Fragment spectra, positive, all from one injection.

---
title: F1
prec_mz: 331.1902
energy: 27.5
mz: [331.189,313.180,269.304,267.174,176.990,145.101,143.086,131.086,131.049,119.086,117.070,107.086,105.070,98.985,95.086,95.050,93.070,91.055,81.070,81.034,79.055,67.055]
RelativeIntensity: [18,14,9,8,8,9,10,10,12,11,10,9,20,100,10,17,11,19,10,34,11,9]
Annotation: Likely formula C20H26O4 ([M+H]+, ion C20H27O4+).
Peak formulas, by exact mass: 67.055 = C5H7+ | 79.055 = C6H7+ | 81.034 = C5H5O+ | 81.070 = C6H9+ | 91.055 = C7H7+ | 93.070 = C7H9+ | 95.050 = C6H7O+ | 95.086 = C7H11+ | 105.070 = C8H9+ | 107.086 = C8H11+ | 117.070 = C9H9+ | 119.086 = C9H11+ | 131.049 = C9H7O+ | 131.086 = C10H11+ | 143.086 = C11H11+ | 145.101 = C11H13+ | 267.174 = C19H23O+ loss of CH2O2 + H2O | 331.189 = C20H27O4+ (precursor)

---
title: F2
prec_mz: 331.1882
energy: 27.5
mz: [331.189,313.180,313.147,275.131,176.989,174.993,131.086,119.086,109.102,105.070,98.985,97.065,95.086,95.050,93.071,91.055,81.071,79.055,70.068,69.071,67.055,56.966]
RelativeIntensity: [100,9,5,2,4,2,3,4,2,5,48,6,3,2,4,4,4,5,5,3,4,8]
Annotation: Ion formula probably C18H28NaO4+.
Peak formulas, by exact mass: 67.055 = C5H7+ | 69.071 = C5H9+ | 79.055 = C6H7+ | 81.071 = C6H9+ | 91.055 = C7H7+ | 93.071 = C7H9+ | 95.050 = C6H7O+ | 95.086 = C7H11+ | 97.065 = C6H9O+ | 105.070 = C8H9+ | 109.102 = C8H13+ | 119.086 = C9H11+ | 131.086 = C10H11+ | 331.189 = C18H28NaO4+ (precursor)

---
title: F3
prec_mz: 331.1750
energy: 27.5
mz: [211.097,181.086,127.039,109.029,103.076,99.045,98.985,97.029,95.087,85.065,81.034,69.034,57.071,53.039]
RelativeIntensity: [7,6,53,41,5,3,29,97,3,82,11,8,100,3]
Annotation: Ion formula probably C16H27O7+.
Possible structures for C16H28O8 [M+H-H2O]+ (probability): CC(C)CC(=O)OCC1OC(O)C(O)C(OC(=O)CC(C)C)C1O (7%) | CC(C)CC(=O)OCC1OC(OC(=O)CC(C)C)C(O)C(O)C1O (4%) | other (89%)
Peak formulas, by exact mass: 57.071 = C4H9+ | 69.034 = C4H5O+ | 81.034 = C5H5O+ | 85.065 = C5H9O+ | 97.029 = C5H5O2+ | 103.076 = C5H11O2+ | 109.029 = C6H5O2+ | 127.039 = C6H7O3+ | 181.086 = C10H13O3+ | 211.097 = C11H15O4+

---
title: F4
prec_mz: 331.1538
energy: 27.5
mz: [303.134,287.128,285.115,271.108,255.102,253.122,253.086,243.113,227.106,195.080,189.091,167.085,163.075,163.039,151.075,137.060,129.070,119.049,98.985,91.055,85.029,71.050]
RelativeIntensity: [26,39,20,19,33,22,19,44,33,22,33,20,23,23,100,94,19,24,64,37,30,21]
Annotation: Likely formula C19H22O5 ([M+H]+, ion C19H23O5+).
Peak formulas, by exact mass: 71.050 = C4H7O+ | 85.029 = C4H5O2+ | 91.055 = C7H7+ | 119.049 = C8H7O+ | 129.070 = C10H9+ | 137.060 = C8H9O2+ | 151.075 = C9H11O2+ | 163.039 = C9H7O3+ | 163.075 = C10H11O2+ | 167.085 = C13H11+ | 189.091 = C12H13O2+ | 195.080 = C14H11O+ | 253.086 = C16H13O3+ loss of C3H10O2 | 253.122 = C17H17O2+ loss of C2H6O3 | 255.102 = C16H15O3+ loss of C3H8O2 | 287.128 = C17H19O4+ loss of C2H4O

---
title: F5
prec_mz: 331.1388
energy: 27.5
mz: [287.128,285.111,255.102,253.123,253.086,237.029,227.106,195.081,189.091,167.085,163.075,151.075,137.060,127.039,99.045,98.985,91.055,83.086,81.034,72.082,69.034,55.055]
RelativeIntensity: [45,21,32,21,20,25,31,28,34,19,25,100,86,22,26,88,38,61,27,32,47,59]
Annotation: Neutral losses: C6H12O6 to 151.075. Small ions: 127.039 C6H7O3+, 99.045 C5H7O2+, 91.055 C7H7+, 83.086 C6H11+. Formula: undetermined. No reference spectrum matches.

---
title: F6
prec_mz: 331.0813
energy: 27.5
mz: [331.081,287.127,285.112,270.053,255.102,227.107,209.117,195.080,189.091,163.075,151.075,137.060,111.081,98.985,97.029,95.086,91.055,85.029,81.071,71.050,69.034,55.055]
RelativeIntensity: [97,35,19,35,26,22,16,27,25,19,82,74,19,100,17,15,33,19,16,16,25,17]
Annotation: Ion formula probably C17H15O7+.
Peak formulas, by exact mass: 55.055 = C4H7+ | 69.034 = C4H5O+ | 71.050 = C4H7O+ | 81.071 = C6H9+ | 85.029 = C4H5O2+ | 91.055 = C7H7+ | 97.029 = C5H5O2+ | 137.060 = C8H9O2+ | 151.075 = C9H11O2+ | 163.075 = C10H11O2+ | 195.080 = C14H11O+ | 270.053 = C15H10O5+• | 331.081 = C17H15O7+ (precursor)

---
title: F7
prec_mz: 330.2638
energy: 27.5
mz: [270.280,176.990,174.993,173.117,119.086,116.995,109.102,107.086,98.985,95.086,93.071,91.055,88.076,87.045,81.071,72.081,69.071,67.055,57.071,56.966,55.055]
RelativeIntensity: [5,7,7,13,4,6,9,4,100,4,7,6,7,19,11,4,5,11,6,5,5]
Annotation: Likely formula C18H32O4 ([M+NH4]+, ion C18H36NO4+). Some main peaks are unassigned, so the spectrum may be mixed.

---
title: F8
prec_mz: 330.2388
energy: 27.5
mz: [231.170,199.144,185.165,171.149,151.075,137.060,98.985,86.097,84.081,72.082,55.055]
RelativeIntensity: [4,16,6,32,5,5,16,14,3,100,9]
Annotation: [M+H]+ of C16H31N3O4; a weak lead is Ile-Val-Val, CCC(C)C(N)C(=O)NC(C(=O)NC(C(=O)O)C(C)C)C(C)C or something close to it.
Peak formulas, by exact mass: 55.055 = C4H7+ | 72.082 = C4H10N+ | 86.097 = C5H12N+ | 137.060 = C8H9O2+ | 151.075 = C9H11O2+ | 171.149 = C9H19N2O+ | 185.165 = C10H21N2O+ | 199.144 = C10H19N2O2+

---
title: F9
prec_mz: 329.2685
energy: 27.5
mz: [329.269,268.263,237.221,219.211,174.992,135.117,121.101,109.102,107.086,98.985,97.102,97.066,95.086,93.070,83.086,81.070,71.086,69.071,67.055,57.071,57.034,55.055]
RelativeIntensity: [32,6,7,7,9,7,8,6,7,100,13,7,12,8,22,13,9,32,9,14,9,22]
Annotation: Ion formula C19H37O4+; adduct and structure open. Likely class: Glycerolipids.
Peak formulas, by exact mass: 55.055 = C4H7+ | 57.034 = C3H5O+ | 57.071 = C4H9+ | 67.055 = C5H7+ | 69.071 = C5H9+ | 71.086 = C5H11+ | 81.070 = C6H9+ | 83.086 = C6H11+ | 93.070 = C7H9+ | 95.086 = C7H11+ | 97.066 = C6H9O+ | 97.102 = C7H13+ | 107.086 = C8H11+ | 109.102 = C8H13+ | 121.101 = C9H13+ | 135.117 = C10H15+ | 219.211 = C16H27+ | 329.269 = C19H37O4+ (precursor)

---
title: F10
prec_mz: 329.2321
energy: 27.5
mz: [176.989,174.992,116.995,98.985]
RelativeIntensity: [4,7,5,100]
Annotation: Ion formula probably C18H33O5+. Some main peaks are unassigned, so the spectrum may be mixed.

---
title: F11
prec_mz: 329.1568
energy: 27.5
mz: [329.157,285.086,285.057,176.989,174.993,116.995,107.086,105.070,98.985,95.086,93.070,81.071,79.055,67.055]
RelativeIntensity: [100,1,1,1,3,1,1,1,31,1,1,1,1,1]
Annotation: Ion formula probably C14H26NaO7+. The call may need more than this one scan.
Peak formulas, by exact mass: 67.055 = C5H7+ | 107.086 = C8H11+ | 329.157 = C14H26NaO7+ (precursor)

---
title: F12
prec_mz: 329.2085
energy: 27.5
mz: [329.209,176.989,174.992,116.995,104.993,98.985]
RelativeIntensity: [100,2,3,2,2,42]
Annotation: Ranked ion formulas (unconfirmed): C19H30NaO3+ 0.11. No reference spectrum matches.

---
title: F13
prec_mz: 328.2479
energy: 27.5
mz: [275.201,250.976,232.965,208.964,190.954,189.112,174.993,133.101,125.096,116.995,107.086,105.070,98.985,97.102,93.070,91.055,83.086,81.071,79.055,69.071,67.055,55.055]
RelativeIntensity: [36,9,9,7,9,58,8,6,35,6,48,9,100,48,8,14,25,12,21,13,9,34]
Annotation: Ion formula C18H34NO4+; adduct and structure open.
Peak formulas, by exact mass: 55.055 = C4H7+ | 67.055 = C5H7+ | 69.071 = C5H9+ | 79.055 = C6H7+ | 81.071 = C6H9+ | 83.086 = C6H11+ | 91.055 = C7H7+ | 93.070 = C7H9+ | 97.102 = C7H13+ | 105.070 = C8H9+ | 107.086 = C8H11+ | 125.096 = C8H13O+ | 133.101 = C10H13+ | 189.112 = C9H17O4+ | 275.201 = C18H27O2+ loss of 2 H2O + NH3

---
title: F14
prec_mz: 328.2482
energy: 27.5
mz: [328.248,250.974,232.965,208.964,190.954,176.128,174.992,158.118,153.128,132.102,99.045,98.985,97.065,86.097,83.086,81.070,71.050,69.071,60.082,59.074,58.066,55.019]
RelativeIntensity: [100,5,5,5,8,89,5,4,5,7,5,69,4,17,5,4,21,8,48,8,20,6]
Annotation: Likely formula C18H34NO4 ([M]+, ion C18H34NO4+).
Peak formulas, by exact mass: 55.019 = C3H3O+ | 58.066 = C3H8N+ | 60.082 = C3H10N+ | 69.071 = C5H9+ | 71.050 = C4H7O+ | 81.070 = C6H9+ | 83.086 = C6H11+ | 86.097 = C5H12N+ | 97.065 = C6H9O+ | 99.045 = C5H7O2+ | 132.102 = C6H14NO2+ | 153.128 = C10H17O+ | 158.118 = C8H16NO2+ | 176.128 = C8H18NO3+ | 328.248 = C18H34NO4+ (precursor)

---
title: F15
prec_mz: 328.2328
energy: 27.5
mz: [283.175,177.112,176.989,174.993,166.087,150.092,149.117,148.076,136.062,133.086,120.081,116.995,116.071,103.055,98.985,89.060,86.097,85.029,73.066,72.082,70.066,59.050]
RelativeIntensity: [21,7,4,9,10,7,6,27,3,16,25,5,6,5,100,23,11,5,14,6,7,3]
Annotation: Neutral losses: C2H7N to 283.175. Small ions: 149.117 C7H17O3+, 120.081 C8H10N+, 116.071 C5H10NO2+, 89.060 C4H9O2+, 86.097 C5H12N+. Formula: undetermined. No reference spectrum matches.

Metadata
Organism listed for the study: Taraxacum mongolicum
Acquired on: Q Exactive
Study: Reference metabolome of Taraxacum mongolicum, several tissues, redundant spectra removed
